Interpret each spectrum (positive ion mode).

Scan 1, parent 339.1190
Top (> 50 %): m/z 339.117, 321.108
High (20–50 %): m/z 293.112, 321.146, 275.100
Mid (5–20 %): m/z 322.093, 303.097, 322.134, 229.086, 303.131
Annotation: Likely formula C15H18N2O7 ([M+H]+, ion C15H19N2O7+). Observed at 114 s.
Annotated peaks: 229.086 C14H13O3+; 275.100 C11H17NO7+•; 303.097 C15H15N2O5+ (2 H2O lost); 321.108 C15H17N2O6+ (H2O lost); 322.093 C15H16NO7+ (NH3 lost); 339.117 C15H19N2O7+ precursor

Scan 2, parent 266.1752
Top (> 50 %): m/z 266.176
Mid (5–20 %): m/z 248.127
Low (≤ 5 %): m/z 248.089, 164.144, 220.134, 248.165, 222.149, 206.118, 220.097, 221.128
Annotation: Best ion formula, uncertain: C15H24NO3+. Observed at 116 s.
Annotated peaks: 164.144 C11H18N+; 206.118 C12H16NO2+ (C3H8O lost); 220.134 C13H18NO2+ (C2H6O lost); 222.149 C13H20NO2+ (C2H4O lost); 248.165 C15H22NO2+ (H2O lost); 266.176 C15H24NO3+ precursor

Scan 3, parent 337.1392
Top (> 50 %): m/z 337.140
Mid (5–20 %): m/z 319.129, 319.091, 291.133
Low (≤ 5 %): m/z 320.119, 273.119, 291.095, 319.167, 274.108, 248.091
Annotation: Likely formula C16H20N2O6 ([M+H]+, ion C16H21N2O6+). Observed at 117 s.

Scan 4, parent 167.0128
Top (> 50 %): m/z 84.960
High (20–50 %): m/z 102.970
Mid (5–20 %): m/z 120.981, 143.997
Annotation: Likely inorganic or metal-containing ion. Observed at 119 s.

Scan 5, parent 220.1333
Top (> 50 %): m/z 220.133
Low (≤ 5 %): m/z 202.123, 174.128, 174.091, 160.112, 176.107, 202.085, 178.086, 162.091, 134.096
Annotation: Likely formula C13H17NO2 ([M+H]+, ion C13H18NO2+). Observed at 120 s.
Annotated peaks: 134.096 C9H12N+ (C4H6O2 lost); 160.112 C11H14N+ (C2H4O2 lost); 162.091 C10H12NO+ (C3H6O lost); 174.091 C11H12NO+ (C2H6O lost); 174.128 C12H16N+ (CH2O2 lost); 176.107 C11H14NO+ (C2H4O lost); 178.086 C10H12NO2+ (C3H6 lost); 202.123 C13H16NO+ (H2O lost); 220.133 C13H18NO2+ precursor

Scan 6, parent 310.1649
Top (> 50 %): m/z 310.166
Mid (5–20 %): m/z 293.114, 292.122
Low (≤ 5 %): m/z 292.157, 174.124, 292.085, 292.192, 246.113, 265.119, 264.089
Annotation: Best ion formula, uncertain: C16H24NO5+. Observed at 120 s.

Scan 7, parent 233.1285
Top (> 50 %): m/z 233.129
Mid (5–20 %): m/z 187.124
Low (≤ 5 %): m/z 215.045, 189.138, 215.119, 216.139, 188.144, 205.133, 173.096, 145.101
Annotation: Likely formula C13H16N2O2 ([M+H]+, ion C13H17N2O2+). Observed at 123 s.
Annotated peaks: 145.101 C11H13+ (C2H4N2O2 lost); 173.096 C12H13O+ (CH4N2O lost); 187.124 C12H15N2+ (CH2O2 lost); 189.138 C12H17N2+ (CO2 lost); 205.133 C12H17N2O+ (CO lost); 233.129 C13H17N2O2+ precursor

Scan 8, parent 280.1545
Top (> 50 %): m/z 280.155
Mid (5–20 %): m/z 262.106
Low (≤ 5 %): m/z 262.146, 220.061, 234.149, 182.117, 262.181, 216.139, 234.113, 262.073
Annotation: Best ion formula, uncertain: C15H22NO4+. Observed at 123 s.

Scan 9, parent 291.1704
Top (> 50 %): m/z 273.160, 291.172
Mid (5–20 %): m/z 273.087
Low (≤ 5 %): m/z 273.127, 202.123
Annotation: [M+H]+ of C16H22N2O3; a weak lead is Procaterol, CCC(NC(C)C)C(O)c1ccc(O)c2nc(O)ccc12 or something close to it. Observed at 123 s.
Annotated peaks: 202.123 C13H16NO+ (C3H7NO2 lost); 273.160 C16H21N2O2+ (H2O lost); 291.172 C16H23N2O3+ precursor
Structure candidates for C16H22N2O3 [M+H]+, most likely first: 0.38 Procaterol, CCC(NC(C)C)C(O)c1ccc(O)c2nc(O)ccc12; 0.03 CC1CC23NC4CCN2C(=O)CCC32C(CC(=O)C42)C1O (in silico); 0.59 something else

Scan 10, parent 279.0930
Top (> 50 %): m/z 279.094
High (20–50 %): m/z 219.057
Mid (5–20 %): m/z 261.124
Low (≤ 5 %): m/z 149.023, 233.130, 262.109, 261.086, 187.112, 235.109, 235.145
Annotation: Best ion formula, uncertain: C18H16OP+. Observed at 125 s.

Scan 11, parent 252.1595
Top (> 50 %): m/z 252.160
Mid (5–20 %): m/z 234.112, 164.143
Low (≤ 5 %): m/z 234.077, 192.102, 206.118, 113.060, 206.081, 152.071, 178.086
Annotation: Best ion formula, uncertain: C14H22NO3+. Observed at 125 s.
Annotated peaks: 113.060 C6H9O2+; 152.071 C8H10NO2+; 164.143 C11H18N+ (C3H4O3 lost); 178.086 C10H12NO2+ (C4H10O lost); 192.102 C11H14NO2+ (C3H8O lost); 206.118 C12H16NO2+ (C2H6O lost); 252.160 C14H22NO3+ precursor

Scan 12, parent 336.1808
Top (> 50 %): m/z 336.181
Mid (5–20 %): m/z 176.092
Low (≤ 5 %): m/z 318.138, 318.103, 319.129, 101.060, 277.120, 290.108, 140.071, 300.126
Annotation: Best ion formula, uncertain: C18H26NO5+. This scan alone may not settle the call. Observed at 128 s.

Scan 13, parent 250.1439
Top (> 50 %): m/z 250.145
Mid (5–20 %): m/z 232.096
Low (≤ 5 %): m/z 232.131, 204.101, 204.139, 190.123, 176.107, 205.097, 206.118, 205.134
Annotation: The ion is C14H20NO3+. Observed at 130 s.

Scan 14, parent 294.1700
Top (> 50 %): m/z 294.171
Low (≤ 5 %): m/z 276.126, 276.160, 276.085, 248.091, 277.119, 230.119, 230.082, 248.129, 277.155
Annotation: Best ion formula, uncertain: C16H24NO4+. Observed at 132 s.
Annotated peaks: 230.119 C14H16NO2+ (C2H8O2 lost); 248.129 C14H18NO3+ (C2H6O lost); 276.160 C16H22NO3+ (H2O lost); 294.171 C16H24NO4+ precursor

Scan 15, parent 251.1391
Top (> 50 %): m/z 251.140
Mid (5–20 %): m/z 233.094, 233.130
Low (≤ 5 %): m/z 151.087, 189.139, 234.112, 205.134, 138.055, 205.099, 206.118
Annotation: The ion is C13H19N2O3+. Observed at 136 s.
Annotated peaks: 138.055 C7H8NO2+; 151.087 C8H11N2O+; 189.139 C12H17N2+ (CH2O3 lost); 205.134 C12H17N2O+ (CH2O2 lost); 206.118 C12H16NO2+ (CH3NO lost); 234.112 C13H16NO3+ (NH3 lost); 251.140 C13H19N2O3+ precursor

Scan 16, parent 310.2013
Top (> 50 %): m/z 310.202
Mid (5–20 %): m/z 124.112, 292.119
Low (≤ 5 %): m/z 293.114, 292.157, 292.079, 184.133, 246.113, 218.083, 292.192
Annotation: Best ion formula, uncertain: C17H28NO4+. Observed at 136 s.

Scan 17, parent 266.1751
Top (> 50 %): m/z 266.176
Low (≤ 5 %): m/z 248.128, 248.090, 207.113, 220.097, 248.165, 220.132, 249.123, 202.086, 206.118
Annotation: Best ion formula, uncertain: C15H24NO3+. This scan alone may not settle the call. Observed at 138 s.

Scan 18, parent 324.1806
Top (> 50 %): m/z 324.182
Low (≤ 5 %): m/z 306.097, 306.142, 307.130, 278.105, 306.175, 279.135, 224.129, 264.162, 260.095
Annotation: Best ion formula, uncertain: C17H26NO5+. This scan alone may not settle the call. Observed at 139 s.

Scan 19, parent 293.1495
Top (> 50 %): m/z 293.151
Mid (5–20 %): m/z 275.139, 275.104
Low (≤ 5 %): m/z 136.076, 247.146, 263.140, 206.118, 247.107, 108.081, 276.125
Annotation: Likely formula C15H20N2O4 ([M+H]+, ion C15H21N2O4+). Observed at 140 s.
Annotated peaks: 108.081 C7H10N+; 136.076 C8H10NO+; 206.118 C12H16NO2+ (C3H5NO2 lost); 247.107 C13H15N2O3+ (C2H6O lost); 263.140 C14H19N2O3+ (CH2O lost); 275.139 C15H19N2O3+ (H2O lost); 293.151 C15H21N2O4+ precursor

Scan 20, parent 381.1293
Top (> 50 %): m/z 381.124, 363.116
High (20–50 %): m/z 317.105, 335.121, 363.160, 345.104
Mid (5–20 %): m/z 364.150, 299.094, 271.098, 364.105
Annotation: No formula scored well. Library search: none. Observed at 141 s.

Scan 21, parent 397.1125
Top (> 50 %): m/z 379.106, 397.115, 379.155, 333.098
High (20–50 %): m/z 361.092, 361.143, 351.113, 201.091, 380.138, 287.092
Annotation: Likely formula C18H20O10 ([M+H]+, ion C18H21O10+). This scan alone may not settle the call. Observed at 141 s.
Annotated peaks: 201.091 C13H13O2+; 287.092 C16H15O5+; 333.098 C17H17O7+ (CH2O2 + H2O lost); 361.092 C18H17O8+ (2 H2O lost); 397.115 C18H21O10+ precursor

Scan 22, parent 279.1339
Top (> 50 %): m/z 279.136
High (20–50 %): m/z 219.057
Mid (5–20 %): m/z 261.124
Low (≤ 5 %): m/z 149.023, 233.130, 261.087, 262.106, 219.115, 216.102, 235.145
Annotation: The ion is C14H19N2O4+. This scan alone may not settle the call. Observed at 147 s.

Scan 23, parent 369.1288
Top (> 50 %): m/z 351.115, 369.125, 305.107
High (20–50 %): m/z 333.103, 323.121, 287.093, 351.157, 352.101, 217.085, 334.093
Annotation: The ion is C16H21N2O8+. This scan alone may not settle the call. Observed at 147 s.

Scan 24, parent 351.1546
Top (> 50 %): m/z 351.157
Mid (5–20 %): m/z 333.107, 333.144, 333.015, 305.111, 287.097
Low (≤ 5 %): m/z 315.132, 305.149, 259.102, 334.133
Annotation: Best ion formula, uncertain: C17H23N2O6+. This scan alone may not settle the call. Observed at 147 s.
Annotated peaks: 333.144 C17H21N2O5+ (H2O lost); 351.157 C17H23N2O6+ precursor

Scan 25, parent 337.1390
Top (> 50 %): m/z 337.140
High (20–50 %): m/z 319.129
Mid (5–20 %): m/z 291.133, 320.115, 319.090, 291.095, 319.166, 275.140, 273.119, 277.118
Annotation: Best ion formula, uncertain: C16H21N2O6+. Observed at 149 s.
Annotated peaks: 275.140 C15H19N2O3+ (CH2O3 lost); 277.118 C14H17N2O4+ (C2H4O2 lost); 319.129 C16H19N2O5+ (H2O lost); 337.140 C16H21N2O6+ precursor

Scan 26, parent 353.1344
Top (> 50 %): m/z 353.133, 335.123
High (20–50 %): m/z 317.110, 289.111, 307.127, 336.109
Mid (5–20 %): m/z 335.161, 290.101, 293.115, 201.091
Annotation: Best ion formula, uncertain: C16H21N2O7+. Observed at 151 s.
Annotated peaks: 201.091 C13H13O2+; 335.123 C16H19N2O6+ (H2O lost); 336.109 C16H18NO7+ (NH3 lost); 353.133 C16H21N2O7+ precursor

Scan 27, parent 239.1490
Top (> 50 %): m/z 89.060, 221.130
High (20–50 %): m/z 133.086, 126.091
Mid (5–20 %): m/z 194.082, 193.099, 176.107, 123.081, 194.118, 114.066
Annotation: Low-mass fragments fit 133.086 C6H13O3+, 126.091 C7H12NO+, 114.066 C4H8N3O+, 89.060 C4H9O2+. Often a marker: 133.086 (polyethylene glycol unit), 89.060 (polyethylene glycol unit); isomers are possible. No formula scored well. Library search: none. Observed at 152 s.

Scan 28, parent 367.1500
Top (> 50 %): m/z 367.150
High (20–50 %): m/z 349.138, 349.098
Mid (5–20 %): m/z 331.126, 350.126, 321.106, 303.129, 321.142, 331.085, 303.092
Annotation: The ion is C17H23N2O7+. This scan alone may not settle the call. Observed at 152 s.

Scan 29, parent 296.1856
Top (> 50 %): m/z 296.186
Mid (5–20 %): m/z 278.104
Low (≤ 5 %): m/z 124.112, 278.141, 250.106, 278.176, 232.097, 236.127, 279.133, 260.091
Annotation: Best ion formula, uncertain: C16H26NO4+. Observed at 153 s.

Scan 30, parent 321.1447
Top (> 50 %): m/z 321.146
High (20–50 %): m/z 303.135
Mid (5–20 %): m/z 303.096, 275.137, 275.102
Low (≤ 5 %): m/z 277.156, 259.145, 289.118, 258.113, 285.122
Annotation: The ion is C16H21N2O5+. This scan alone may not settle the call. Observed at 155 s.

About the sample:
Source given for the study: environmental samples
Mass spectrometer: Q Exactive
Material: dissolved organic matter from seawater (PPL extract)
Extract: solid phase extraction (PPL), methanol
Method: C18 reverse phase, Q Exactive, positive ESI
Dataset: Lab ETNP 2017 and 2018
Tags: DOM, marine metabolomes
